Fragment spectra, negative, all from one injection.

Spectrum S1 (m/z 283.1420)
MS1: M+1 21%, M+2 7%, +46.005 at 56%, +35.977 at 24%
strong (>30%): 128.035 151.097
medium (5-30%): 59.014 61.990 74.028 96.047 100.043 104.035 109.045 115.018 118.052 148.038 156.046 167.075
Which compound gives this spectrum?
Fragments with one fitting formula: 104.035 C3H6NO3-, 59.014 C2H3O2-. Formula candidates: C12H19N4O4-, score 0.33. RT 370 s.

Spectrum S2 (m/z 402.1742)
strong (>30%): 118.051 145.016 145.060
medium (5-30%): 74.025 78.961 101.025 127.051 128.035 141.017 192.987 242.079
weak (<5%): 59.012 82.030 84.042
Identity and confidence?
Fragments with one fitting formula: 118.051 C4H8NO3-, 74.025 C2H4NO2-. RT 374 s.

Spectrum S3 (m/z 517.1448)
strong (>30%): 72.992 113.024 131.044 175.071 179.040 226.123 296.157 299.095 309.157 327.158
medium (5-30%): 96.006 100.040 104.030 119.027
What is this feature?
Fragments with one fitting formula: 113.024 C5H5O3-, 100.040 C4H6NO2-, 72.992 C2HO3-. The spectrum may be mixed. RT 371 s.

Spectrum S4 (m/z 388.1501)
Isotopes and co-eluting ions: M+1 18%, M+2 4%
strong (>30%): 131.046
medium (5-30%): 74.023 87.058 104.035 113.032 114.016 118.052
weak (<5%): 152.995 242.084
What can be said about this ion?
Fragments with one fitting formula: 104.035 C3H6NO3-, 74.023 C2H4NO2-. RT 374 s.

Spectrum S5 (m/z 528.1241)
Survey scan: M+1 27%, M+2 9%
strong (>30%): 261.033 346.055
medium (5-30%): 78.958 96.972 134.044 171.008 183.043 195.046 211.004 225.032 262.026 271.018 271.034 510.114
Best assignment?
Mass differences fit H2O to 510.114. Formula candidates: C29H23NO7P-, score 0.35. RT 375 s.

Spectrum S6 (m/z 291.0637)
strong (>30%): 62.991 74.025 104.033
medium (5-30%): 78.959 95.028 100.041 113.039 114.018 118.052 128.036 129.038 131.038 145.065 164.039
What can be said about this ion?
Fragments with one fitting formula: 114.018 C4H4NO3-, 113.039 C9H5-, 100.041 C4H6NO2-, 74.025 C2H4NO2-. RT 373 s.

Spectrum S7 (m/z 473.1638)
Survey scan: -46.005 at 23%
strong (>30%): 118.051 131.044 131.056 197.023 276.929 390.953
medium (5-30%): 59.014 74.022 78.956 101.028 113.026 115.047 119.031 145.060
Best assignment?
Fragments with one fitting formula: 118.051 C4H8NO3-, 59.014 C2H3O2-. RT 372 s.

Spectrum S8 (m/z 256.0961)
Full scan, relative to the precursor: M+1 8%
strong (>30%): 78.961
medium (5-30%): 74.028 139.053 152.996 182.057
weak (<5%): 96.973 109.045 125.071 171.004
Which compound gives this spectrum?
Ion formula C8H19NO6P-; adduct and structure open. Some main peaks are unassigned, so the spectrum may be mixed. RT 374 s.

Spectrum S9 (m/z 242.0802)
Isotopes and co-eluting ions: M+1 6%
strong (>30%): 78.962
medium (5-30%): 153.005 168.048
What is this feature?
Ion formula C7H17NO6P-; adduct and structure open. This scan alone may not settle the call. Some main peaks are unassigned, so the spectrum may be mixed. RT 373 s.

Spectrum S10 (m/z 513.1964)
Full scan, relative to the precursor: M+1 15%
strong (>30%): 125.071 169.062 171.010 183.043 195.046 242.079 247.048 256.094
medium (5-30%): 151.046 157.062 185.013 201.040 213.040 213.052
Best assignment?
Ion formula probably C16H39N2O12P2-. This ion alone may not settle the call. Estimated probability 0.73. RT 375 s.
Peak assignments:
256.094: C8H19NO6P-
242.079: C7H17NO6P-
213.040: C9H9O6-
201.040: C8H9O6-
125.071: C6H9N2O-

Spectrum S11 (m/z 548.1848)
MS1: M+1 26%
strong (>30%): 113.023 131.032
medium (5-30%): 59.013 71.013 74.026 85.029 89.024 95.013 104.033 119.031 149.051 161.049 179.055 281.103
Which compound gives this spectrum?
Fragments with one fitting formula: 89.024 C3H5O3-, 74.026 C2H4NO2-, 71.013 C3H3O2-, 59.013 C2H3O2-. RT 371 s.

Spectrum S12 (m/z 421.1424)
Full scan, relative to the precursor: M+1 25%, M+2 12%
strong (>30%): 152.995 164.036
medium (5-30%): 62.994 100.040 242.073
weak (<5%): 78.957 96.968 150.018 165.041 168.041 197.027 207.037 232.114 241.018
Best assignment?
Fragments with one fitting formula: 100.040 C4H6NO2-. Formula candidates: C23H21N2O6-, score 0.15; C20H25N2O6S-, score 0.09. RT 374 s.

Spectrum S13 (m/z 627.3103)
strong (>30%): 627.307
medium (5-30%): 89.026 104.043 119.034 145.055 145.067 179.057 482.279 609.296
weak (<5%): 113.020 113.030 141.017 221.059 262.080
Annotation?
Mass differences fit H2O to 609.296. RT 370 s.

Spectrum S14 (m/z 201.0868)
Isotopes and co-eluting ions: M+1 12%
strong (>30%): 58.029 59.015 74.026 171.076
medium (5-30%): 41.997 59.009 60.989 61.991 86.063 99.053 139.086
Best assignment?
Mass differences fit CH2O to 171.076. Fragments with one fitting formula: 74.026 C2H4NO2-, 59.015 C2H3O2-, 58.029 C2H4NO-. Formula candidates: C8H13N2O4-, score 0.42. RT 373 s.

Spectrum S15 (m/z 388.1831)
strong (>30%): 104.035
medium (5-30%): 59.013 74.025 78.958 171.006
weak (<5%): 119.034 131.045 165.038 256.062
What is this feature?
Fragments with one fitting formula: 104.035 C3H6NO3-, 74.025 C2H4NO2-, 59.013 C2H3O2-. RT 370 s.

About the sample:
Species: Homo sapiens
Instrument: ABI Sciex 6600 TripleTOF
Material: Cultured cells
Strain: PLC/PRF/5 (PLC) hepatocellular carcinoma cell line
Genotype: circLARP2 knockout
This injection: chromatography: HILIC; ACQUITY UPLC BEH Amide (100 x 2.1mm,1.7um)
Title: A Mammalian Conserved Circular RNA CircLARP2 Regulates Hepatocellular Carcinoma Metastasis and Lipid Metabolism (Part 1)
